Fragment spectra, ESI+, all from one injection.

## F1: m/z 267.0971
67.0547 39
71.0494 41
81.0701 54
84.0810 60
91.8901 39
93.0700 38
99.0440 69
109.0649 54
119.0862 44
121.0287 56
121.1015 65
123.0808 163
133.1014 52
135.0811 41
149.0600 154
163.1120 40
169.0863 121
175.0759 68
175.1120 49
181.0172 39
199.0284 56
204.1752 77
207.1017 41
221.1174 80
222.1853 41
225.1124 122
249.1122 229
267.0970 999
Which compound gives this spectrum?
Fragments with one fitting formula: 169.0863 C9H13O3+, 135.0811 C9H11O+, 123.0808 C8H11O+, 109.0649 C7H9O+, 99.0440 C5H7O2+, 93.0700 C7H9+, 84.0810 C5H10N+, 81.0701 C6H9+, 71.0494 C4H7O+, 67.0547 C5H7+. Possible markers: 84.0810 (lysine or pipecolate immonium). No formula scored well. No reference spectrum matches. RT 3.7 min.

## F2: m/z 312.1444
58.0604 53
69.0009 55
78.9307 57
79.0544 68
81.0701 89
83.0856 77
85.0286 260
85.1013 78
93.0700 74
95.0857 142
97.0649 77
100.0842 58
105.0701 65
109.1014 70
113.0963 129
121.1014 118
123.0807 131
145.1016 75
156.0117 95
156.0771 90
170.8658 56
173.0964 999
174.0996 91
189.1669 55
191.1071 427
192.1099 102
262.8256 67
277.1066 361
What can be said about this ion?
Best ion formula, uncertain: C15H22NO6+. Estimated probability 0.86. RT 3.7 min.
Peak formulas, by exact mass: 277.1066 C15H17O5+; 191.1071 C12H15O2+; 173.0964 C12H13O+; 145.1016 C11H13+; 123.0807 C8H11O+; 121.1014 C9H13+; 113.0963 C7H13O+; 109.1014 C8H13+; 105.0701 C8H9+; 97.0649 C6H9O+; 95.0857 C7H11+; 93.0700 C7H9+; 85.1013 C6H13+; 85.0286 C4H5O2+; 83.0856 C6H11+; 81.0701 C6H9+; 79.0544 C6H7+

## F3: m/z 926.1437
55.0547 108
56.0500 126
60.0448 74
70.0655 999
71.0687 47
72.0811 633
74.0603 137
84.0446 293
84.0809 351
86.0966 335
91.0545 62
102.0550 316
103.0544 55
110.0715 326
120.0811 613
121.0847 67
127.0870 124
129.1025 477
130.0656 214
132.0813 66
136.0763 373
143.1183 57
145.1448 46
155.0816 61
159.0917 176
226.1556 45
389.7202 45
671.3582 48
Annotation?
Fragments with one fitting formula: 159.0917 C10H11N2+, 155.0816 C7H11N2O2+, 143.1183 C7H15N2O+, 136.0763 C8H10NO+, 132.0813 C9H10N+, 130.0656 C9H8N+, 129.1025 C6H13N2O+, 127.0870 C6H11N2O+, 120.0811 C8H10N+, 110.0715 C5H8N3+, 103.0544 C8H7+, 102.0550 C4H8NO2+, 91.0545 C7H7+, 86.0966 C5H12N+, 84.0809 C5H10N+, 84.0446 C4H6NO+, 74.0603 C3H8NO+, 72.0811 C4H10N+, 70.0655 C4H8N+, 60.0448 C2H6NO+, 56.0500 C3H6N+, 55.0547 C4H7+. Possible markers: 159.0917 (tryptophan immonium), 136.0763 (tyrosine immonium), 130.0656 (indole methylene). No formula scored well. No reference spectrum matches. RT 3.7 min.

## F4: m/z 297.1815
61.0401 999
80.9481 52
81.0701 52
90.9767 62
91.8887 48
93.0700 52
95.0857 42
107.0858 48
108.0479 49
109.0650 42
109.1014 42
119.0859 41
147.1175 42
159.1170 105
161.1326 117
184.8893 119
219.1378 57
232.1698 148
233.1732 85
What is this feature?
Best ion formula, uncertain: C15H25N2O4+. Another ion of the same compound would help confirm this. Estimated probability 0.52. RT 4.0 min.
Peak formulas, by exact mass: 219.1378 C14H19O2+; 161.1326 C12H17+; 159.1170 C12H15+; 147.1175 C11H15+; 119.0859 C9H11+; 109.1014 C8H13+; 109.0650 C7H9O+; 107.0858 C8H11+; 95.0857 C7H11+; 93.0700 C7H9+; 81.0701 C6H9+

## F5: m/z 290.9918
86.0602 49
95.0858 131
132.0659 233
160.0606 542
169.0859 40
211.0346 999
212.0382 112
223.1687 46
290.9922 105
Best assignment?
Mass differences fit SO3 to 211.0346. No formula scored well. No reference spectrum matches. RT 4.0 min.

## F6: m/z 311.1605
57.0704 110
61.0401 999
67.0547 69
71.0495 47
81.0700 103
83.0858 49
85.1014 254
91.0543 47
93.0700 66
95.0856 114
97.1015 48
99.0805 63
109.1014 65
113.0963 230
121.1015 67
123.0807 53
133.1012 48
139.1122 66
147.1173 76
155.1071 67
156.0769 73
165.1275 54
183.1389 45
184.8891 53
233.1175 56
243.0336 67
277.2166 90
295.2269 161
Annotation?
Best ion formula, uncertain: C15H23N2O5+. This spectrum alone may not be enough to confirm it. Estimated probability 0.65. RT 4.1 min.
Peak formulas, by exact mass: 233.1175 C14H17O3+; 183.1389 C11H19O2+; 165.1275 C11H17O+; 155.1071 C9H15O2+; 147.1173 C11H15+; 139.1122 C9H15O+; 133.1012 C10H13+; 123.0807 C8H11O+; 121.1015 C9H13+; 113.0963 C7H13O+; 109.1014 C8H13+; 99.0805 C6H11O+; 97.1015 C7H13+; 95.0856 C7H11+; 93.0700 C7H9+; 91.0543 C7H7+; 85.1014 C6H13+; 83.0858 C6H11+; 81.0700 C6H9+; 71.0495 C4H7O+; 67.0547 C5H7+; 57.0704 C4H9+

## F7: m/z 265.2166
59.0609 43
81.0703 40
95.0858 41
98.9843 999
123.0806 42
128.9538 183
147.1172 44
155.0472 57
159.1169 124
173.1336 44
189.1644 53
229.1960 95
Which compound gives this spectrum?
Best ion formula, uncertain: C17H29O2+. Another ion of the same compound would help confirm this. Much of the strong signal is not assigned to this ion. RT 5.3 min.

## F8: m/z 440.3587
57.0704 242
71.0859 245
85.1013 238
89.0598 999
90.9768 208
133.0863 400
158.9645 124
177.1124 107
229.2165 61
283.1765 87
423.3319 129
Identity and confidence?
[M+NH4]+ of C22H46O7; a weak lead is CCCCCCCCCCOCCOCCOCCOCCOCCOCCO or something close to it. Estimated probability 0.60. RT 5.3 min.
Peak formulas, by exact mass: 423.3319 C22H47O7+; 283.1765 C12H27O7+; 229.2165 C14H29O2+; 177.1124 C8H17O4+; 133.0863 C6H13O3+; 89.0598 C4H9O2+; 85.1013 C6H13+; 71.0859 C5H11+; 57.0704 C4H9+
Structure candidates for C22H46O7 [M+NH4]+, most likely first: CCCCCCCCCCOCCOCCOCCOCCOCCOCCO: 0.60; CC(C)CCCCCCCOCCOCCOCCOCCOCCOCCO: 0.06; none of these: 0.34

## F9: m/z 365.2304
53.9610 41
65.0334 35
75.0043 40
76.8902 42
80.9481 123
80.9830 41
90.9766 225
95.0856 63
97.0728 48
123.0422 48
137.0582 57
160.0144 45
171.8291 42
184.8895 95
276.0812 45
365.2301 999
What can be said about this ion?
Best ion formula, uncertain: C19H34NaO5+. Another ion of the same compound would help confirm this. RT 5.8 min.

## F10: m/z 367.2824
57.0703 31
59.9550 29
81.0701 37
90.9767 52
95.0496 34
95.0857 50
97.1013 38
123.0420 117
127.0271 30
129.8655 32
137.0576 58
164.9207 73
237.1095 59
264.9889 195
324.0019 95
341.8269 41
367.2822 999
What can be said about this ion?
Fragments with one fitting formula: 97.1013 C7H13+, 95.0857 C7H11+, 95.0496 C6H7O+, 81.0701 C6H9+, 57.0703 C4H9+. No formula scored well. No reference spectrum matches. RT 6.2 min.

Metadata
Organism: Homo sapiens
Acquired on: Q Exactive
Study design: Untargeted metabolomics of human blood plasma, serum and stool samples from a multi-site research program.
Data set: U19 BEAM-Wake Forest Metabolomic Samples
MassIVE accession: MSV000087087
